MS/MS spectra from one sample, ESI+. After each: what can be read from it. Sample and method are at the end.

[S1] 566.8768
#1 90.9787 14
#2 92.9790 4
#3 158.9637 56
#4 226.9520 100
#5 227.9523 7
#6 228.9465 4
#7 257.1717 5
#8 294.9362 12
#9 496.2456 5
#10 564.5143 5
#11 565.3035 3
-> Reads as inorganic or metal-containing ion. Elutes at 49.5 min.

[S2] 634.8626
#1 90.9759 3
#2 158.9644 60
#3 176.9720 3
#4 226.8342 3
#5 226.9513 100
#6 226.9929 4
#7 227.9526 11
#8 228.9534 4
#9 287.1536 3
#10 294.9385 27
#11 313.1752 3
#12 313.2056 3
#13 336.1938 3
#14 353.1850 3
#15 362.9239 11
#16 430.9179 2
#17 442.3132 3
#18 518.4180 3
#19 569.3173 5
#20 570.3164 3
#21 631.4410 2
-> Reads as inorganic or metal-containing ion. Elutes at 49.5 min.

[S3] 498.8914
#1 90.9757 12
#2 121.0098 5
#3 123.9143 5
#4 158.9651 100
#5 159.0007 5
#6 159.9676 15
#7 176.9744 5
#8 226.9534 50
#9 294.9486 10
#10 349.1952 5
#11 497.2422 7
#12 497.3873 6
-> Reads as inorganic or metal-containing ion. Elutes at 49.6 min.

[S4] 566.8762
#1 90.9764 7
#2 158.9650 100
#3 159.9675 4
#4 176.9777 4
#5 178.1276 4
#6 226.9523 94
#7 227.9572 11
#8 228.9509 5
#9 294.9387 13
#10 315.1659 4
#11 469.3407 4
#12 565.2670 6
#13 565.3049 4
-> Reads as inorganic or metal-containing ion. Elutes at 49.6 min.

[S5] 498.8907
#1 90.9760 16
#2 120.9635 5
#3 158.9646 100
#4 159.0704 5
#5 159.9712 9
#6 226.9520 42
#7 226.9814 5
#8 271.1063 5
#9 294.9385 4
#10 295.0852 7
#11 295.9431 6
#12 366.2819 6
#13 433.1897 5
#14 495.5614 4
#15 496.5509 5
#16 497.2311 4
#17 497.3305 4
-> Reads as inorganic or metal-containing ion. Elutes at 49.6 min.

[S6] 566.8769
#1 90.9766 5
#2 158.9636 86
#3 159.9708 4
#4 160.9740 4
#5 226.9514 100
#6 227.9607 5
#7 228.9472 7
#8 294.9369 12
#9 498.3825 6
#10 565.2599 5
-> Reads as inorganic or metal-containing ion. Elutes at 49.6 min.

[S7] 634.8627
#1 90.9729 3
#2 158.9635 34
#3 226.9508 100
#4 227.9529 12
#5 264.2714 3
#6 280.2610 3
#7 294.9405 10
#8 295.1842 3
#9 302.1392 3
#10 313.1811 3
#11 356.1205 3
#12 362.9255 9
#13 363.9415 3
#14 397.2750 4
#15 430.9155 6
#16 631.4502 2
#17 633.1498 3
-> Reads as inorganic or metal-containing ion. Elutes at 49.6 min.

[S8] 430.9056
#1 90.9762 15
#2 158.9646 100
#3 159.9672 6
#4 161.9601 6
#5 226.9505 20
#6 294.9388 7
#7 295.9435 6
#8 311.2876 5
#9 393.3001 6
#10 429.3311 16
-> Reads as inorganic or metal-containing ion. Elutes at 49.6 min.

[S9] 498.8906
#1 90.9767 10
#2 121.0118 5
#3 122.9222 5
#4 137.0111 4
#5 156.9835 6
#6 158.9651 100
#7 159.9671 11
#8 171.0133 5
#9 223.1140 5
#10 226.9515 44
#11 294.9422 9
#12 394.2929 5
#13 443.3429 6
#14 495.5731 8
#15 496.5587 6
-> Reads as inorganic or metal-containing ion. Elutes at 49.6 min.

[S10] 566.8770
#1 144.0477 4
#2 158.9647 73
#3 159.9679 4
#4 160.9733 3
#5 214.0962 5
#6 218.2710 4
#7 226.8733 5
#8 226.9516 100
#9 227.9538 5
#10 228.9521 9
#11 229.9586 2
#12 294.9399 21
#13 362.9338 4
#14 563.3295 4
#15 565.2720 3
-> Reads as inorganic or metal-containing ion. Elutes at 49.6 min.

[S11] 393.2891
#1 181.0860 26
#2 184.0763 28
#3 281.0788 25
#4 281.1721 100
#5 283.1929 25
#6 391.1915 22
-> Ranked ion formulas (unconfirmed): C21H37N4O3+ 0.15. Elutes at 49.6 min.

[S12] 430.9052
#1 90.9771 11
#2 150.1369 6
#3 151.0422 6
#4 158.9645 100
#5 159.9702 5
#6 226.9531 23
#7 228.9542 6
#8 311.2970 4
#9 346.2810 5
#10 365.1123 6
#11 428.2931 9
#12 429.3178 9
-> Reads as inorganic or metal-containing ion. Elutes at 49.7 min.

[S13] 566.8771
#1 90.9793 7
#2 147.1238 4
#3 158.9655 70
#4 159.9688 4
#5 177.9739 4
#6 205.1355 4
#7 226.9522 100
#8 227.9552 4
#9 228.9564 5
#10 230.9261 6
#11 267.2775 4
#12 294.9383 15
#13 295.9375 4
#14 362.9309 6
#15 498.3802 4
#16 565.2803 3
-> Reads as inorganic or metal-containing ion. Elutes at 49.7 min.

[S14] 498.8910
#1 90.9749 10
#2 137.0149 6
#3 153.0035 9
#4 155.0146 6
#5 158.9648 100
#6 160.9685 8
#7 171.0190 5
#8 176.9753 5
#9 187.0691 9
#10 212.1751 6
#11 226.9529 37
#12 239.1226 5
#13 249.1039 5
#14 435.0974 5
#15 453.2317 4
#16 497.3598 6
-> Reads as inorganic or metal-containing ion. Elutes at 49.7 min.

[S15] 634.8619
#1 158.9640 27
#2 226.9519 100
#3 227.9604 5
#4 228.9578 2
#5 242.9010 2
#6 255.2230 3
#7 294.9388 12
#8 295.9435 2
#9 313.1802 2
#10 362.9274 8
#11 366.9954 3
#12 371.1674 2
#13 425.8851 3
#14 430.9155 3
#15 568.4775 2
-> Reads as inorganic or metal-containing ion. Elutes at 49.7 min.

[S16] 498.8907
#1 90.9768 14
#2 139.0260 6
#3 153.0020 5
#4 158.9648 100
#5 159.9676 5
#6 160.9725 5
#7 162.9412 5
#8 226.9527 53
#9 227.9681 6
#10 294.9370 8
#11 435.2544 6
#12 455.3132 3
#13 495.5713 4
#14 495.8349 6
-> Reads as inorganic or metal-containing ion. Elutes at 49.7 min.

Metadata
Species: Pseudomonas aeruginosa
Acquired on: maXis
Preparation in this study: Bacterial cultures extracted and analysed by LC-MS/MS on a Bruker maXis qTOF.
This injection: treatment: phenazine-1-carboxamide; strain: PAO1; genotype: wild type
Dataset: Paeruginosa PAO1 - PhzF2 metabolomics
